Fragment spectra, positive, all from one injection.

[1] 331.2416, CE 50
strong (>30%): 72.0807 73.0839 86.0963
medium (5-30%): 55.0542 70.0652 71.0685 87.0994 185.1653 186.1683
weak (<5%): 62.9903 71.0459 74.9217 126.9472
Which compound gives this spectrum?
By mass alone: 86.0963 C5H12N+, 72.0807 C4H10N+, 70.0652 C4H8N+, 55.0542 C4H7+. Commonly read as 86.0963 (leucine or isoleucine immonium), 70.0652 (proline immonium), though other structures fit. Eluted at 2.5 min.

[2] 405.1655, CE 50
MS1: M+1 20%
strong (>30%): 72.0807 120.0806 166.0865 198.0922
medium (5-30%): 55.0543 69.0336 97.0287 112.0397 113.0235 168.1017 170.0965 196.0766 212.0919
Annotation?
Tentative composition C20H25N2O7+. Eluted at 2.7 min.
Fragment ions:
  212.0919 = C10H14NO4+
  170.0965 = C12H12N+
  168.1017 = C9H14NO2+
  166.0865 = C9H12NO2+
  120.0806 = C8H10N+
  113.0235 = C5H5O3+
  112.0397 = C5H6NO2+
  97.0287 = C5H5O2+
  72.0807 = C4H10N+
  69.0336 = C4H5O+
  55.0543 = C4H7+

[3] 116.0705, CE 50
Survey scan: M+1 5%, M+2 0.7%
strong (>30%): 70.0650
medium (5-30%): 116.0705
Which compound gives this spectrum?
Ion C5H10NO2+, likely [M+H]+ of C5H9NO2; structure open. Class: Carboxylic acids and derivatives. This scan alone may not settle the call. Eluted at 2.7 min.
Fragment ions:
  116.0705 = precursor
  70.0650 = C4H8N+ loss of CH2O2
Ranked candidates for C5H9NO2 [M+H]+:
  Proline, O=C(O)C1CCCN1 0.33
  not listed 0.67

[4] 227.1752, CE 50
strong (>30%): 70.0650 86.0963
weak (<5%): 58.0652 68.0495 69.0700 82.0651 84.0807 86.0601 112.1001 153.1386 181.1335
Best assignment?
Ion C12H23N2O2+, likely [M+H]+ of C12H22N2O2; structure open. The spectrum may be mixed. Eluted at 2.5 min.
Fragment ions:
  86.0963 = C5H12N+
  70.0650 = C4H8N+

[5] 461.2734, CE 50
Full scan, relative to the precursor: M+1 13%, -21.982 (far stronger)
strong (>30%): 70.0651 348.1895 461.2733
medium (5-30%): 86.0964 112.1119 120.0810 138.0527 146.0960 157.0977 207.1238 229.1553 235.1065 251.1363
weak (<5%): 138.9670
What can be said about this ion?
Ion C22H38N4NaO5+, likely [M+Na]+ of C22H38N4O5; structure open. Eluted at 2.6 min.
Fragment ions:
  461.2733 = precursor
  348.1895 = C16H27N3NaO4+
  251.1363 = C11H20N2NaO3+
  207.1238 = C10H15N4O+
  146.0960 = C10H12N+
  138.0527 = C5H9NNaO2+
  120.0810 = C8H10N+
  112.1119 = C7H14N+
  86.0964 = C5H12N+
  70.0651 = C4H8N+
Ranked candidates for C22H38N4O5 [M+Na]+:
  CC(C)CC(N)C(=O)N1CCCC1C(=O)N1CCCC1C(=O)NC(CC(C)C)C(=O)O 0.05
  CCC(C)C(N)C(=O)N1CCCC1C(=O)N1CCCC1C(=O)NC(C(=O)O)C(C)CC (in silico) 0.04
  CCC(C)C(N)C(=O)N1CCCC1C(=O)N1CCCC1C(=O)NC(CC(C)C)C(=O)O (in silico) 0.04
  not listed 0.87

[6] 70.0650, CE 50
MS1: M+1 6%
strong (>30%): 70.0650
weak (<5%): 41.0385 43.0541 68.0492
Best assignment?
Ion formula C4H8N+; adduct and structure open. Eluted at 2.5 min.
Fragment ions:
  70.0650 = precursor
  43.0541 = C3H7+ loss of HCN
  41.0385 = C3H5+ loss of CH3N

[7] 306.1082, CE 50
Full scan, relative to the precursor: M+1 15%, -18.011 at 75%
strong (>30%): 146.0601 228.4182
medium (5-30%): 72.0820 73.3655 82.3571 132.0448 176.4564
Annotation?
Ion C14H16N3O5+, likely [M+H]+ of C14H15N3O5; structure open. Eluted at 2.6 min.
Fragment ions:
  146.0601 = C9H8NO+
  132.0448 = C8H6NO+

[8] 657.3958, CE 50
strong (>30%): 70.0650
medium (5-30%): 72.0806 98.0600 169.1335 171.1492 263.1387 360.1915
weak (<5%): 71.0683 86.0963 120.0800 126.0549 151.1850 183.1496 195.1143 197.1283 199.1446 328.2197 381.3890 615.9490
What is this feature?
Tentatively CC(C)C(N)C(=O)NC(C(=O)NC(C(=O)N1CCCC1C(=O)N1CCCC1C(=O)NC(Cc1ccccc1)C(=O)O)C(C)C)C(C)C or a related isomer (C34H52N6O7, [M+H]+). Class: Polypeptides. The spectrum may be mixed. Eluted at 2.6 min.
Fragment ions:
  360.1915 = C19H26N3O4+
  263.1387 = C14H19N2O3+
  183.1496 = C10H19N2O+
  171.1492 = C9H19N2O+
  169.1335 = C9H17N2O+
  98.0600 = C5H8NO+
  72.0806 = C4H10N+
  70.0650 = C4H8N+
Ranked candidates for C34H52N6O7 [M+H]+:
  CC(C)C(N)C(=O)NC(C(=O)NC(C(=O)N1CCCC1C(=O)N1CCCC1C(=O)NC(Cc1ccccc1)C(=O)O)C(C)C)C(C)C 0.66
  not listed 0.34

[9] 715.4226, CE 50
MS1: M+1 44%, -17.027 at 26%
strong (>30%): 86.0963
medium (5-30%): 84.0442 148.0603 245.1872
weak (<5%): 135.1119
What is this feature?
By mass alone: 148.0603 C5H10NO4+, 86.0963 C5H12N+, 84.0442 C4H6NO+. Commonly read as 86.0963 (leucine or isoleucine immonium), though other structures fit. Eluted at 2.6 min.

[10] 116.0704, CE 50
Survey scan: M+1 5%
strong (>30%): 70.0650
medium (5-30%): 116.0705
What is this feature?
Proline, O=C(O)C1CCCN1; C5H9NO2, [M+H]+. No standard was run. Class: Carboxylic acids and derivatives. This scan alone may not settle the call. Eluted at 2.6 min.
Fragment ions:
  116.0705 = precursor
  70.0650 = C4H8N+ pyrrolinium (proline/pyrrolidine immonium)
Ranked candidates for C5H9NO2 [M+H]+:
  Proline, O=C(O)C1CCCN1 0.90
  not listed 0.10

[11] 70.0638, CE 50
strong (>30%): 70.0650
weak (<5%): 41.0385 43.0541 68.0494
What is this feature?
Tentative composition C4H8N+. Eluted at 2.7 min.
Fragment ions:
  70.0650 = precursor
  43.0541 = C3H7+ loss of HCN
  41.0385 = C3H5+ loss of CH3N

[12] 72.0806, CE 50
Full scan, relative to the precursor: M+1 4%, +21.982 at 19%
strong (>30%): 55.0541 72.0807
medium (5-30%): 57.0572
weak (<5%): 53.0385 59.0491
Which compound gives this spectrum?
Ion formula C4H10N+; adduct and structure open. Possibly formed in the source. Eluted at 2.6 min.
Fragment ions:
  72.0807 = precursor
  55.0541 = C4H7+ loss of NH3

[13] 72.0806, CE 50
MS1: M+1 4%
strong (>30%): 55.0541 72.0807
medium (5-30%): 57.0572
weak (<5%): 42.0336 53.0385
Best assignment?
Ion formula C4H10N+; adduct and structure open. Possibly formed in the source. Eluted at 2.5 min.
Fragment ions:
  72.0807 = precursor
  55.0541 = C4H7+ loss of NH3

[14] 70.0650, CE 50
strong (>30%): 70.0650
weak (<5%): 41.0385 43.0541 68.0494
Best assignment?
Ion formula C4H8N+; adduct and structure open. Eluted at 2.6 min.
Fragment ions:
  70.0650 = precursor
  43.0541 = C3H7+ loss of HCN
  41.0385 = C3H5+ loss of CH3N

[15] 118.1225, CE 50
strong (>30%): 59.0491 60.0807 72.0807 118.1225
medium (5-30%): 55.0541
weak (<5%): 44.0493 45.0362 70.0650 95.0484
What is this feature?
Ion C6H16NO+, likely [M]+ of C6H16NO; structure open. Class: Organonitrogen compounds. The spectrum may be mixed. Eluted at 2.6 min.
Fragment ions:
  118.1225 = precursor
  72.0807 = C4H10N+ loss of C2H6O
  70.0650 = C4H8N+ loss of C2H8O
  60.0807 = C3H10N+ loss of C3H6O
  59.0491 = C3H7O+ loss of C3H9N
  55.0541 = C4H7+ loss of C2H9NO
Ranked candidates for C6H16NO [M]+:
  2-methylcholine, CC(O)C[N+](C)(C)C 0.44
  3-hydroxypropyl(trimethyl)azanium, C[N+](C)(C)CCCO 0.26
  not listed 0.30

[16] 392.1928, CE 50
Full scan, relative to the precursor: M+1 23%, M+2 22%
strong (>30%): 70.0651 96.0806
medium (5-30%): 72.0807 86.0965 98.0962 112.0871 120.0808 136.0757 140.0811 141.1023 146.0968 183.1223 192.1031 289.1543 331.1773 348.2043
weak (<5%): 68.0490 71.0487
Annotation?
Tentative composition C18H26N5O5+. Eluted at 2.6 min.
Fragment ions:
  289.1543 = C16H21N2O3+
  146.0968 = C10H12N+
  141.1023 = C7H13N2O+
  140.0811 = C6H10N3O+
  136.0757 = C8H10NO+
  120.0808 = C8H10N+
  112.0871 = C5H10N3+
  98.0962 = C6H12N+
  96.0806 = C6H10N+
  86.0965 = C5H12N+
  72.0807 = C4H10N+
  71.0487 = C4H7O+
  70.0651 = C4H8N+

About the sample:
Organism or sample type: Escherichia coli
MS platform: Thermo Orbitrap Exploris 240
Sample metadata: time: 0 h; strain: clinical isolate; material: culture supernatant; treatment: untreated growth control
Project: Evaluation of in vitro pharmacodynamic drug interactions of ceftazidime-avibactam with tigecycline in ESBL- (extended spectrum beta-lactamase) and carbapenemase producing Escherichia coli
